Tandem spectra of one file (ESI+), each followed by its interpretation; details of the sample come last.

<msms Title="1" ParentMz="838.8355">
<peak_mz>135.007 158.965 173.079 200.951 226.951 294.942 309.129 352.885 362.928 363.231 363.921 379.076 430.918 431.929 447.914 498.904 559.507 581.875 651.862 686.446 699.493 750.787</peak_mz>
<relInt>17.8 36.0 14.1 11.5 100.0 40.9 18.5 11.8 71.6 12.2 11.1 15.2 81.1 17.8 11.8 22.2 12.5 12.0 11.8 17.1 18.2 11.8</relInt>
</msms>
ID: Reads as salt cluster ion (C12H12O24Na13+). This scan alone may not settle the call. Confidence 0.68. Elutes at 722 s.

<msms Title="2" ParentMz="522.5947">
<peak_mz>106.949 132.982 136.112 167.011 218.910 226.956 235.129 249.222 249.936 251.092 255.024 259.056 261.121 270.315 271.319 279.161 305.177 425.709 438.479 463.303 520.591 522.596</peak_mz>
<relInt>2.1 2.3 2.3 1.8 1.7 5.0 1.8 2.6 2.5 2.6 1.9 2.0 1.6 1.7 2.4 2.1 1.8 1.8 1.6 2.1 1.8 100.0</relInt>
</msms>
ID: Tentative composition C36H76N+. This scan alone may not settle the call. Elutes at 723 s.

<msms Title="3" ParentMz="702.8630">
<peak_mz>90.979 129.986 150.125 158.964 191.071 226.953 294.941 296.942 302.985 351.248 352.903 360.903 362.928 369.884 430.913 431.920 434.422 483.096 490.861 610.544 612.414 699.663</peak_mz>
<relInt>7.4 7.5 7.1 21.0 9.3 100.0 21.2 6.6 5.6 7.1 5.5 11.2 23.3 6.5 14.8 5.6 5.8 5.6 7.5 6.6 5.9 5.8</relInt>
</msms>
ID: Reads as salt cluster ion (C7H14O21P2Na9+). This scan alone may not settle the call. Confidence 0.80. Elutes at 725 s.

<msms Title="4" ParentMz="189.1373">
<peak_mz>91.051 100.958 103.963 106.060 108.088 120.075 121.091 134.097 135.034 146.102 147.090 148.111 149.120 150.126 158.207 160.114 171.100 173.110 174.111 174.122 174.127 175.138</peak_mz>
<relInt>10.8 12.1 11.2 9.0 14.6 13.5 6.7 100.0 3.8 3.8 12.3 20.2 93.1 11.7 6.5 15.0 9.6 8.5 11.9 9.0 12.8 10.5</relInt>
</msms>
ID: Tentative composition C12H17N2+. This scan alone may not settle the call. Confidence 0.87. Elutes at 725 s.
Peaks: m/z 134.097 C9H12N+ (C3H5N lost); m/z 147.090 C9H11N2+ (C3H6 lost); m/z 148.111 C10H14N+ (C2H3N lost)

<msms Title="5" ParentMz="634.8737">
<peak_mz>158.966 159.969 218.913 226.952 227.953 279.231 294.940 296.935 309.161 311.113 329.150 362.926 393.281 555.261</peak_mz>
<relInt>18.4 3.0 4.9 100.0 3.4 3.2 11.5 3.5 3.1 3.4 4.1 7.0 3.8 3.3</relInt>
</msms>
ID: Reads as inorganic or metal-containing ion. Confidence 0.80. Elutes at 748 s.

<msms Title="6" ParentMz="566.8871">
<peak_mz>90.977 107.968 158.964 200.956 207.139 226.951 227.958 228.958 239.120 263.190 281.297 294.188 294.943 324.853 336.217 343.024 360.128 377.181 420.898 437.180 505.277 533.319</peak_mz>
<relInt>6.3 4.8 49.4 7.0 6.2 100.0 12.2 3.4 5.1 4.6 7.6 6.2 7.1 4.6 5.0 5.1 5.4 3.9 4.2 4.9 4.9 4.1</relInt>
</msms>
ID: Reads as inorganic or metal-containing ion. Confidence 0.80. Elutes at 751 s.

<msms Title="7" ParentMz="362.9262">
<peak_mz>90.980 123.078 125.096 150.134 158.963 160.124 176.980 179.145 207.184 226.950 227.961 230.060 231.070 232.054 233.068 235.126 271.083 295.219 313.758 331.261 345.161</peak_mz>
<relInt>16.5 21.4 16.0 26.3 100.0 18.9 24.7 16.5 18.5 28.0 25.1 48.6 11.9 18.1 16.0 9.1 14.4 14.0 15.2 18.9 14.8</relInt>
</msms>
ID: Reads as inorganic or metal-containing ion. This scan alone may not settle the call. Confidence 0.76. Elutes at 755 s.

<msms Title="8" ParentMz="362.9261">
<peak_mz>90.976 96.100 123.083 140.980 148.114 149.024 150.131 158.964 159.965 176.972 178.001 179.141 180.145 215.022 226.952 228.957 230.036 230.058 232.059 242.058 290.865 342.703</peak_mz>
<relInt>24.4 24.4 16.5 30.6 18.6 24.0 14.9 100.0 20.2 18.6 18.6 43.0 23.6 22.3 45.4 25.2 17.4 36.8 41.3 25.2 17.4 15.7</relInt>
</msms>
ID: Reads as inorganic or metal-containing ion. This scan alone may not settle the call. Confidence 0.76. Elutes at 756 s.

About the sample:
Species: Acropora yongei
Instrument: maXis
Sample: material: coral tissue extract; extract: 70% methanol; method: C18 UPLC, positive ESI, maXis Q-TOF
Title: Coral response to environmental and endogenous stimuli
Keywords: coral, bleaching, growth, ontogeny
